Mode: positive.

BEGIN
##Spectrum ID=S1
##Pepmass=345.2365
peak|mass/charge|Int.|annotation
1|116.0719|13|
2|127.0869|15|C6H11N2O+
3|142.0852|27|C7H12NO2+
4|169.0960|17|C8H13N2O2+ (loss of C9H20O3)
5|186.1485|100|C10H20NO2+ (loss of C7H13NO3)
6|187.1067|68|C8H15N2O3+ (loss of C9H18O2)
7|187.1519|13|
8|188.1280|17|C9H18NO3+ (loss of C8H15NO2)
9|201.1227|40|C9H17N2O3+ (loss of C8H16O2)
10|203.1256|12|
11|215.1017|40|C9H15N2O4+ (loss of C8H18O)
12|228.1344|12|
13|327.2021|27|C17H29NO5+•
14|345.2370|45|C17H33N2O5+ (precursor)
END
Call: Likely formula C17H32N2O5 ([M+H]+, ion C17H33N2O5+). Likely class: Carboxylic acids and derivatives. A better scan would help confirm this. (p = 0.76). Eluted at 3.1 min.

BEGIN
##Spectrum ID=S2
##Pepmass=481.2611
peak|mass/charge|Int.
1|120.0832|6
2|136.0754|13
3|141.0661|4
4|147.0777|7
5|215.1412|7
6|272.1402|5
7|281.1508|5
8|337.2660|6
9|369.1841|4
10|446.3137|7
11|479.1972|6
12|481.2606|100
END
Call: The ion is C20H42NaO11+. Another ion of the same compound would help confirm this. Eluted at 3.5 min.

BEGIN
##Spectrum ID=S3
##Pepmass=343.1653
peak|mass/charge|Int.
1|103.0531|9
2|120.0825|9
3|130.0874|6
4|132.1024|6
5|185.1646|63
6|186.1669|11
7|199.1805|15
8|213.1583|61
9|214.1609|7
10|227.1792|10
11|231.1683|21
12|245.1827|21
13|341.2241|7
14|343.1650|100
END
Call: Tentative composition C19H23N2O4+. Eluted at 3.6 min.

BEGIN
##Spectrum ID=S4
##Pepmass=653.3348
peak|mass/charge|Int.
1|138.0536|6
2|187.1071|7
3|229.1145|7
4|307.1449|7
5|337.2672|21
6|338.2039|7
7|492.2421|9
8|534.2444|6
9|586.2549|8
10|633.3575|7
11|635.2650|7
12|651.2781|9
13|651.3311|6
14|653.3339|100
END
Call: Tentative composition C28H54NaO15+. Another ion of the same compound would help confirm this. Eluted at 3.7 min.

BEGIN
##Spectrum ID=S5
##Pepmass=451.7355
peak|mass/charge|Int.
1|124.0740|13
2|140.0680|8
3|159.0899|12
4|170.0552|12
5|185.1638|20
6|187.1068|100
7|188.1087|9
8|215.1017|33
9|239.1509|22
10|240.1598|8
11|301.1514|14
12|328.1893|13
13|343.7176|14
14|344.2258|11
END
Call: Fragments with one fitting formula: 170.0552 C6H8N3O3+. Eluted at 4.2 min.

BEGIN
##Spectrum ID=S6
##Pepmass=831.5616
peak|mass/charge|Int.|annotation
1|353.2444|7|
2|369.2358|4|
3|371.2560|15|C24H35O3+
4|388.2593|3|
5|389.2661|5|C24H37O4+
6|406.2686|4|
7|407.2781|13|C24H39O5+
8|422.2905|7|
9|423.2997|5|
10|427.2453|100|C26H35O5+
11|428.2489|19|
12|429.2596|31|
13|430.2658|4|
14|445.2545|4|
END
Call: Tentative composition C48H79O11+. Another ion of the same compound would help confirm this. (p = 0.79). Eluted at 4.6 min.

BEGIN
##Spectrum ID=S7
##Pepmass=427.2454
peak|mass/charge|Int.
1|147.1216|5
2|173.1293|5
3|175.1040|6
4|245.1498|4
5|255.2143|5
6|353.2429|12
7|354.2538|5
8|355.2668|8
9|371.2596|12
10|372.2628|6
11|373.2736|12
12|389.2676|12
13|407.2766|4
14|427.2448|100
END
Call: Tentative composition C24H36NaO5+. Eluted at 4.8 min.

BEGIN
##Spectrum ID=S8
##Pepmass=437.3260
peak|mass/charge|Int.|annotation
1|145.1011|29|C11H13+
2|169.1000|21|C13H13+
3|197.1300|28|
4|213.1630|39|C16H21+
5|269.1882|19|
6|347.2713|22|C26H35+ (loss of H10O5)
7|365.2841|74|C26H37O+ (loss of H8O4)
8|366.2875|24|
9|383.2947|76|C26H39O2+ (loss of 3 H2O)
10|384.2988|20|
11|401.3042|100|C26H41O3+ (loss of 2 H2O)
12|402.3077|26|
13|419.3121|44|
14|437.3264|52|C26H45O5+ (precursor)
END
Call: Tentative composition C26H45O5+. Another ion of the same compound would help confirm this. (p = 0.81). Eluted at 4.8 min.

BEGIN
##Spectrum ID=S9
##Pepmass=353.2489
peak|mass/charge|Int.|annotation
1|143.0852|37|C11H11+
2|145.1005|31|C11H13+
3|157.1009|23|C12H13+ (loss of C12H20O2)
4|169.1003|20|C13H13+ (loss of C11H20O2)
5|185.1322|22|C14H17+ (loss of C10H16O2)
6|196.1240|18|C15H16+•
7|225.1630|19|C17H21+ (loss of C7H12O2)
8|235.1492|20|
9|245.1527|43|C16H21O2+ (loss of C8H12)
10|253.1585|22|C18H21O+ (loss of C6H12O)
11|271.1702|53|
12|297.1833|21|C20H25O2+ (loss of C4H8)
13|335.2365|41|C24H31O+ (loss of H2O)
14|353.2479|100|C24H33O2+ (precursor)
END
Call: The ion is C24H33O2+. Likely class: Steroids and steroid derivatives. May be an in-source fragment. (p = 1.00). Eluted at 4.9 min.

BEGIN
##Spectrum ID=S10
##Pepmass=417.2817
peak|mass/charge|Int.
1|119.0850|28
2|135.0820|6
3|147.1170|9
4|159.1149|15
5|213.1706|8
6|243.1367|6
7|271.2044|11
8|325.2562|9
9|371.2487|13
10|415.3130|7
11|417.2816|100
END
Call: Fragments with one fitting formula: 147.1170 C11H15+, 119.0850 C9H11+. Eluted at 5.7 min.

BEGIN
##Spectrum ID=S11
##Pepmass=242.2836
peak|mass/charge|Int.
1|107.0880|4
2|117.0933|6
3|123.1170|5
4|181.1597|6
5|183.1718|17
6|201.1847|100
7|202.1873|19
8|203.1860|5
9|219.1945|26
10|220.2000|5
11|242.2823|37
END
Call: Tentative composition C16H36N+. A better scan would help confirm this. Much of the strong signal is not assigned to this ion. Eluted at 7.7 min.

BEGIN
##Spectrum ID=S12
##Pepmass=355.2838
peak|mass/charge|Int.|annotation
1|95.0845|15|C7H11+
2|109.1005|14|C8H13+
3|149.1330|16|C11H17+
4|151.1463|15|
5|161.1331|14|C12H17+ (loss of C9H22O4)
6|163.1467|18|
7|165.1643|19|C12H21+ (loss of C9H18O4)
8|245.2271|76|
9|246.2305|15|
10|263.2373|100|C18H31O+ (loss of C3H8O3)
11|264.2401|29|
12|337.2734|86|C21H37O3+ (loss of H2O)
13|338.2766|14|
14|355.2806|15|C21H39O4+ (precursor)
END
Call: The ion is C21H39O4+. A better scan would help confirm this. (p = 0.98). Eluted at 8.6 min.

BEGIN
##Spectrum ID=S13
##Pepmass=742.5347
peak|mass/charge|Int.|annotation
1|138.0565|6|
2|306.2778|100|C20H36NO+
3|307.2818|25|
4|308.2942|31|C20H38NO+
5|309.2973|18|
6|324.2828|6|
7|337.2729|5|C21H37O3+
END
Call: Tentative composition C41H77NO8P+. (p = 0.68). Eluted at 8.7 min.
Structure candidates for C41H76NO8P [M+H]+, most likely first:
LNAPE 18:1/N-18:2, CCCCCC=CCC=CCCCCCCCC(=O)NCCOP(=O)(O)OCC(O)COC(=O)CCCCCCCC=CCCCCCCCC (30%)
other (70%)

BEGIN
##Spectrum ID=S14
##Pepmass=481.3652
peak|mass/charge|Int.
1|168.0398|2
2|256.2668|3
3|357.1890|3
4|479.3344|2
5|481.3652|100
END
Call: Tentative composition C30H50NaO3+. Another ion of the same compound would help confirm this. Eluted at 10.2 min.

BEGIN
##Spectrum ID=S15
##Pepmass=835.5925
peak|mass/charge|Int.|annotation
1|109.0996|7|
2|247.1721|6|
3|265.2508|23|C18H33O+
4|266.2595|8|
5|337.2519|17|C24H33O+
6|355.2629|100|C24H35O2+
7|356.2654|28|
8|357.2702|7|
9|373.2729|81|C24H37O3+
10|374.2745|25|
11|391.2812|13|
12|427.3054|96|C24H43O6+
13|428.3102|26|
14|429.3128|8|
END
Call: Tentative composition C48H83O11+. (p = 0.86). Eluted at 10.9 min.

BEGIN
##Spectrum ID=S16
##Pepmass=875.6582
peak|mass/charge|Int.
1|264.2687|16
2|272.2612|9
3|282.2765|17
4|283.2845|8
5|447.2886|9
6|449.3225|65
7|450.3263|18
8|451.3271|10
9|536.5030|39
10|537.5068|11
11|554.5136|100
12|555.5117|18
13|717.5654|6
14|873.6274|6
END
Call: Tentative composition C50H92NaO10+. Another ion of the same compound would help confirm this. Eluted at 11.0 min.

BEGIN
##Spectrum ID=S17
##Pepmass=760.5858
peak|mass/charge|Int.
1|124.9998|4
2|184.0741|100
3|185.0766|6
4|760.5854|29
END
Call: The ion is C42H83NO8P+. A better scan would help confirm this. Eluted at 11.2 min.

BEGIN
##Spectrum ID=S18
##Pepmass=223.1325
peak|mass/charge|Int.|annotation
1|103.0531|4|
2|107.0551|4|
3|121.0637|9|C8H9O+ (loss of C5H10O2)
4|148.0534|10|
5|149.0556|6|
6|177.1241|4|
7|205.1220|100|C13H17O2+ (loss of H2O)
8|206.1251|23|
9|207.1302|4|
10|223.1324|19|C13H19O3+ (precursor)
END
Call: Tentative composition C13H19O3+. The call may need more than this one scan. (p = 0.81). Eluted at 11.4 min.

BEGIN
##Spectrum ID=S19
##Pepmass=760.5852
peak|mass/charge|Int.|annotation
1|124.9988|2|
2|184.0738|100|C5H15NO4P+
3|185.0759|6|
4|760.5837|23|C42H83NO8P+ (precursor)
END
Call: Likely formula C42H82NO8P ([M+H]+, ion C42H83NO8P+). Likely class: Glycerophospholipids. A better scan would help confirm this. (p = 0.92). Eluted at 11.7 min.

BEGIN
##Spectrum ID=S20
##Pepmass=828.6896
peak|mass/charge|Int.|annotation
1|252.2681|15|C17H34N+
2|253.2708|6|
3|262.2516|9|C18H32N+
4|264.2692|100|C18H34N+
5|265.2707|18|
6|266.2751|9|
7|282.2762|8|
8|291.2133|10|
9|618.6061|7|
10|648.6229|16|
11|649.6323|7|
12|810.6743|29|
13|811.6898|13|
14|812.6912|9|
END
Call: Probably HexCer 42:1;O3, C48H93NO9, as [M+H]+. A better scan would help confirm this. (p = 0.90). Eluted at 11.8 min.

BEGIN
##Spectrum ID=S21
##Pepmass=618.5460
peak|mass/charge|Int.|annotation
1|107.0852|14|C8H11+
2|135.1152|15|
3|149.1336|12|
4|163.1456|9|
5|177.1616|8|
6|191.1810|8|
7|207.1351|9|
8|247.2421|27|C18H31+
9|265.2521|22|C18H33O+
10|287.2365|9|C20H31O+
11|297.2788|100|C19H37O2+
12|298.2820|44|
13|305.2478|65|C20H33O2+
14|306.2511|23|
END
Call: Likely formula C39H68O4 ([M+NH4]+, ion C39H72NO4+). (p = 0.85). Eluted at 12.5 min.

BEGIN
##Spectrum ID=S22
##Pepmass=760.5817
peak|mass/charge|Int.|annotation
1|124.9947|7|
2|184.0733|100|C5H15NO4P+
3|760.5865|30|C42H83NO8P+ (precursor)
END
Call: Likely formula C42H82NO8P ([M+H]+, ion C42H83NO8P+). Likely class: Glycerophospholipids. A better scan would help confirm this. (p = 0.80). Eluted at 12.8 min.

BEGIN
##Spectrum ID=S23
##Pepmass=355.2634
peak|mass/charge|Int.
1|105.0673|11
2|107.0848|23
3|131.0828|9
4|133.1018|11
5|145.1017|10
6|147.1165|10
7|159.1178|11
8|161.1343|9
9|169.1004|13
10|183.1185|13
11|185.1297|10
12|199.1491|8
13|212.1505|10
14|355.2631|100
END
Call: The ion is C24H35O2+. Eluted at 12.9 min.

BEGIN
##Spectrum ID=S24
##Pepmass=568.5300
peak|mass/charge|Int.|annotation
1|121.1003|4|C9H13+
2|135.1161|9|C10H15+
3|149.1319|6|C11H17+
4|163.1475|5|C12H19+
5|219.2130|6|
6|237.2220|5|
7|238.2225|4|
8|247.2429|9|
9|265.2535|17|
10|266.2573|6|
11|269.2475|26|C17H33O2+
12|270.2506|7|
13|297.2790|100|C19H37O2+
14|298.2820|16|
END
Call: Tentatively 7-[(Z)-heptadec-10-enoyl]oxyoctadecanoic acid, CCCCCCC=CCCCCCCCCC(=O)OC(CCCCCCCCCCC)CCCCCC(=O)O or a related isomer (C35H66O4, [M+NH4]+). (p = 0.52). Eluted at 13.5 min.

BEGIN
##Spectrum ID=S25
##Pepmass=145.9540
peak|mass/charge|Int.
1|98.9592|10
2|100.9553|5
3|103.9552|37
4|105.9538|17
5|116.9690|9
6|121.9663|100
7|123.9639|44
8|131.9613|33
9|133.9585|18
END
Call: Reads as inorganic or metal-containing ion. (p = 0.80). Eluted at 13.7 min.

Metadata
Species: Homo sapiens
Instrument: maXis
Study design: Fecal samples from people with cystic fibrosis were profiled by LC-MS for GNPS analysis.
This injection: material: feces; clinical group: cystic fibrosis
Study: CF Fecal study
MassIVE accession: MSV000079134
